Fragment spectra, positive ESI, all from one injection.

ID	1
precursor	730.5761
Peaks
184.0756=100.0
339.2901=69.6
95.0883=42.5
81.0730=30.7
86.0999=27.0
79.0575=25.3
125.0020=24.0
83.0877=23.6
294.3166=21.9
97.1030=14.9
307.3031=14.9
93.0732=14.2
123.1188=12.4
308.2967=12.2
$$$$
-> The ion is C41H81NO7P+. Likely class: Glycerophospholipids. A better scan would help confirm this. RT = 508 s.
Peaks: 184.0756 C12H10NO+; 294.3166 C20H40N+; 308.2967 C20H38NO+; 339.2901 C21H39O3+

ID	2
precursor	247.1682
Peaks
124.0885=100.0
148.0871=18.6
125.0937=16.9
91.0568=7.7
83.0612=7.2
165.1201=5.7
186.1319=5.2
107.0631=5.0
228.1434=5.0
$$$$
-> Best ion formula, uncertain: C16H23O2+. A better scan would help confirm this. RT = 513 s

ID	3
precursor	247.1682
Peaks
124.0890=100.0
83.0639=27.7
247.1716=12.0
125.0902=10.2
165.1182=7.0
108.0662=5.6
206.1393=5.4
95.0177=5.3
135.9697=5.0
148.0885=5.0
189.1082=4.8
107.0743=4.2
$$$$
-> Best ion formula, uncertain: C12H19N6+. A better scan would help confirm this. Much of the strong signal is not assigned to this ion. RT = 516 s

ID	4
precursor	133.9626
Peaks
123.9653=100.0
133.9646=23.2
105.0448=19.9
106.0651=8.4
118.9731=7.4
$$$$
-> Likely inorganic or metal-containing ion. A better scan would help confirm this. RT = 522 s

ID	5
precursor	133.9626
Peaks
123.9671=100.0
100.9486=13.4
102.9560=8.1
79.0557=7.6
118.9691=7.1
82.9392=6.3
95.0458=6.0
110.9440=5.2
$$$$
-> Likely inorganic or metal-containing ion. RT = 523 s

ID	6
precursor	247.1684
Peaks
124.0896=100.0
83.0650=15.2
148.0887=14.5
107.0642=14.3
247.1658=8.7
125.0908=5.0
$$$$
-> Best ion formula, uncertain: C12H19N6+. The call may need more than this one scan. Much of the strong signal is not assigned to this ion. RT = 524 s

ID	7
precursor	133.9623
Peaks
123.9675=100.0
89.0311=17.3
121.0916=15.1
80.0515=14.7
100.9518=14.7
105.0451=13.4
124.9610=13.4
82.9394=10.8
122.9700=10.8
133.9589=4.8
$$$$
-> Likely inorganic or metal-containing ion. A better scan would help confirm this. RT = 524 s

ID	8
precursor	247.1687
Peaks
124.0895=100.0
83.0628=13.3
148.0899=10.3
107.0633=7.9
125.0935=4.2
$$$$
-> The ion at 124.0895 would be the monomer if this is a proton-bound dimer. Candidate ion formulas, none certain: C16H23O2+ (35% of fragment height). RT = 525 s

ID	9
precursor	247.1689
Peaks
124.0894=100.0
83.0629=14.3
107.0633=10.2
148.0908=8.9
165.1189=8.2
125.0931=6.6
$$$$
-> The ion at 124.0894 would be the monomer if this is a proton-bound dimer. Candidate ion formulas, none certain: C16H23O2+ (31% of fragment height). RT = 527 s

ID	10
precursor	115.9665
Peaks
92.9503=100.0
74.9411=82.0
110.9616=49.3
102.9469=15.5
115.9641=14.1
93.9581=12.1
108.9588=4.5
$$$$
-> Likely inorganic or metal-containing ion. RT = 530 s

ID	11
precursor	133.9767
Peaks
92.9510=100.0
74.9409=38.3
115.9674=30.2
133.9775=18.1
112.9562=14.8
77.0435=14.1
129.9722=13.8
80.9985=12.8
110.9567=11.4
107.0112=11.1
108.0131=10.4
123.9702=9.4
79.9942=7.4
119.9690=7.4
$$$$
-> Likely inorganic or metal-containing ion. RT = 530 s

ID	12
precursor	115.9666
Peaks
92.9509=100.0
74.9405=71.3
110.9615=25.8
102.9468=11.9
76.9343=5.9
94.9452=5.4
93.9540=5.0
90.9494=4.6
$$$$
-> Likely inorganic or metal-containing ion. RT = 531 s

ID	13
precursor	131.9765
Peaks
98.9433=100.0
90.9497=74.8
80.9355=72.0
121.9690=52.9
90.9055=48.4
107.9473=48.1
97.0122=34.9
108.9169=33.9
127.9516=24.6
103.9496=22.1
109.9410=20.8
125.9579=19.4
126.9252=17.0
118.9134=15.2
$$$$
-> Likely inorganic or metal-containing ion. RT = 534 s

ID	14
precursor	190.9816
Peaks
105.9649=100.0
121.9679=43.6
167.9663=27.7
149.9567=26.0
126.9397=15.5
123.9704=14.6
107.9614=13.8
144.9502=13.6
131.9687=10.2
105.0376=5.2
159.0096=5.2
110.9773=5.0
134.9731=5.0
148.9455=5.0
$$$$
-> Likely inorganic or metal-containing ion. RT = 534 s

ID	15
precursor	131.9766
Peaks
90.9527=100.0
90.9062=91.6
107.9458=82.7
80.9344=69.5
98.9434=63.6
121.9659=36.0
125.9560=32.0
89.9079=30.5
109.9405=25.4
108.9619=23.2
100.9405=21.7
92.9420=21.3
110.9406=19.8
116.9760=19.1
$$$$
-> Likely inorganic or metal-containing ion. RT = 535 s

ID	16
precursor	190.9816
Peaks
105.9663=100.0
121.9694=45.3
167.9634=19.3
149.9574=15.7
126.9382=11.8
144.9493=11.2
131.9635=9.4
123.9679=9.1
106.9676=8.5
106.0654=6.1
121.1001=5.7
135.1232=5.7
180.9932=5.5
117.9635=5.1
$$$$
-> Likely inorganic or metal-containing ion. RT = 536 s

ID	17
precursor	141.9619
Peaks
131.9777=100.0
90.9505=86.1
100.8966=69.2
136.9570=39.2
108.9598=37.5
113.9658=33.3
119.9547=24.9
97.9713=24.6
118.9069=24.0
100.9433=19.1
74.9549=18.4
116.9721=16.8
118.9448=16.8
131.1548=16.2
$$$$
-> Likely inorganic or metal-containing ion. RT = 536 s

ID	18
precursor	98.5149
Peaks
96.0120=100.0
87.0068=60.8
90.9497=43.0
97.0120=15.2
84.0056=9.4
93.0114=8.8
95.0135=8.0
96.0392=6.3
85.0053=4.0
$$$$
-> No confident match or formula. RT = 537 s

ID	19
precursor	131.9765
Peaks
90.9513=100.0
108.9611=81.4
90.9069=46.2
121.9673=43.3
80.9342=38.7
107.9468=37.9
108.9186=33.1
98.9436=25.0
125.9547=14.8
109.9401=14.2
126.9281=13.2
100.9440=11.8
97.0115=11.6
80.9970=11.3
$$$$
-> Likely inorganic or metal-containing ion. RT = 537 s

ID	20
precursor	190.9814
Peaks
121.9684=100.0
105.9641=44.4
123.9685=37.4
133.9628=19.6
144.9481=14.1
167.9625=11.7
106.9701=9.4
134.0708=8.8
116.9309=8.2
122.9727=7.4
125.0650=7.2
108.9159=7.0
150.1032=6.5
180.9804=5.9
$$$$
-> Likely inorganic or metal-containing ion. A better scan would help confirm this. RT = 539 s

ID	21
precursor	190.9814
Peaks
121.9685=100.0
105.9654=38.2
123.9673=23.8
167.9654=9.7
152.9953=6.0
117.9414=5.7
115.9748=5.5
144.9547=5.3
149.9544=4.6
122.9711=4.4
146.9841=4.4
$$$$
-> Likely inorganic or metal-containing ion. RT = 540 s

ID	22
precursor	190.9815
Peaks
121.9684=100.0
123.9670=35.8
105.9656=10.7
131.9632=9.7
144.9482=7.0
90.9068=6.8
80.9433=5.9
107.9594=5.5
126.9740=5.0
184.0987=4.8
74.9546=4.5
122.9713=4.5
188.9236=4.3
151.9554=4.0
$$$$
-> Likely inorganic or metal-containing ion. A better scan would help confirm this. RT = 543 s

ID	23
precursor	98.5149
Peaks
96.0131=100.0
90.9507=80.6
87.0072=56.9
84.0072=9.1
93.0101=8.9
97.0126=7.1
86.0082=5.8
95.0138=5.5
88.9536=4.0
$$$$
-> Unassigned. RT = 544 s

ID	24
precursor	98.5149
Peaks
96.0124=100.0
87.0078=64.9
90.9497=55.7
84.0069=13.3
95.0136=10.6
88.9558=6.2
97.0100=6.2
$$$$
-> Unknown. RT = 545 s

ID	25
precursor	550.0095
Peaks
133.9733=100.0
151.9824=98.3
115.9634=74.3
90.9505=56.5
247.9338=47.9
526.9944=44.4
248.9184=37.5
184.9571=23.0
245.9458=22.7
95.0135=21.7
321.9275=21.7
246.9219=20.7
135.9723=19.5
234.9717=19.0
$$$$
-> Fragments with one fitting formula: 95.0135 C5H3O2+. RT = 549 s

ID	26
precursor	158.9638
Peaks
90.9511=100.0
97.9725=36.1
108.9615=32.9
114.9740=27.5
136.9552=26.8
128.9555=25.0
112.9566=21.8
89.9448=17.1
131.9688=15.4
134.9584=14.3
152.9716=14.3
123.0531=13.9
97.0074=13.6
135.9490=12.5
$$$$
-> Likely inorganic or metal-containing ion. A better scan would help confirm this. RT = 551 s

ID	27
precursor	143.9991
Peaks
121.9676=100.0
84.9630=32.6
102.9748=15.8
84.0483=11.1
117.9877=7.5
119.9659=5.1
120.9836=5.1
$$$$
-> Likely inorganic or metal-containing ion. RT = 555 s

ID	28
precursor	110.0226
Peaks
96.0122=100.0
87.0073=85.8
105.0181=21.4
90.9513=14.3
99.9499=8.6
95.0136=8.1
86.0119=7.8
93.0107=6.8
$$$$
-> Fragments with one fitting formula: 95.0136 C5H3O2+. RT = 561 s

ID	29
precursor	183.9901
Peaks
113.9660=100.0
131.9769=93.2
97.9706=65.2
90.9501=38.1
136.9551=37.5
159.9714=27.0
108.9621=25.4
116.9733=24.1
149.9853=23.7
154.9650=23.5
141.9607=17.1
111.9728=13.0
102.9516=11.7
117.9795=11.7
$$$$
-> Likely inorganic or metal-containing ion. RT = 562 s

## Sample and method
MS platform: maXis
Study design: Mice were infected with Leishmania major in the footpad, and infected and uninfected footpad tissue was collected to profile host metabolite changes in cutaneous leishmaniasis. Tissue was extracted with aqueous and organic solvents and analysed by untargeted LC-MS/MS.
Run type: pooled QC
Data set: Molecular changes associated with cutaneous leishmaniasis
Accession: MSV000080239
